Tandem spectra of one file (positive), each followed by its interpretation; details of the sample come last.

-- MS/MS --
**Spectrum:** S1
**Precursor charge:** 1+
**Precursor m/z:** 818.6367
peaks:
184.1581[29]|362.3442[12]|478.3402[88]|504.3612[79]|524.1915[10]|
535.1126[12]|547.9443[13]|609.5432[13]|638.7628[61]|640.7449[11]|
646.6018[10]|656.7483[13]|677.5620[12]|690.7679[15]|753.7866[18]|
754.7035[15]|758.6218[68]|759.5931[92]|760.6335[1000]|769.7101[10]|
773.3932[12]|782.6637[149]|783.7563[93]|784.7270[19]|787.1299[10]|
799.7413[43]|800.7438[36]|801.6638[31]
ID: Ion formula probably C45H88NO11+. Retention time: 20.2 min.
Annotated peaks: 478.3402 C24H48NO8+; 759.5931 C43H83O10+ (loss of C2H5NO); 760.6335 C43H86NO9+ (loss of C2H2O2)

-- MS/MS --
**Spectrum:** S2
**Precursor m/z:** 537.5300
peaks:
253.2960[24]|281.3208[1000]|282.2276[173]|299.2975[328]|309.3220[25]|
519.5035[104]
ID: Ion formula probably C34H69N2O2+. Retention time: 21.3 min.
Annotated peaks: 281.3208 C20H41+

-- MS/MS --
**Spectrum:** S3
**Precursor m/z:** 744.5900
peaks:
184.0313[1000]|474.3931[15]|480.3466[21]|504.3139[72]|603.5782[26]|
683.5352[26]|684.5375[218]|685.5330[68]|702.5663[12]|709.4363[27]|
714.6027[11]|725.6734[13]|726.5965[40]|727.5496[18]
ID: Ion formula probably C42H83NO7P+. Retention time: 21.3 min.
Annotated peaks: 684.5375 C39H75NO6P+ (loss of C3H8O)

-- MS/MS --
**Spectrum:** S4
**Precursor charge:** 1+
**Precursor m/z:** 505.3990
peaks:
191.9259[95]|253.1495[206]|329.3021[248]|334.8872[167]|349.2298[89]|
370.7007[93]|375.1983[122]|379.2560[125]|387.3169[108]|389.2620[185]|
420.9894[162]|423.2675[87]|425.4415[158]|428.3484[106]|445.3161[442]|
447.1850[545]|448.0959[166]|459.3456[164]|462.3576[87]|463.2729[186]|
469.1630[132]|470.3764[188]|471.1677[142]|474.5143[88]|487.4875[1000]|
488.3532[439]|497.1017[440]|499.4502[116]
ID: Losses from the precursor: SO3 to 425.4415. No formula scored well. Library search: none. Retention time: 32.9 min.

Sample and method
Organism: Homo sapiens
Instrument: LTQ Velos ETD
Method: LC-MS/MS lipidomics, positive mode
Material: cerebrospinal fluid
Clinical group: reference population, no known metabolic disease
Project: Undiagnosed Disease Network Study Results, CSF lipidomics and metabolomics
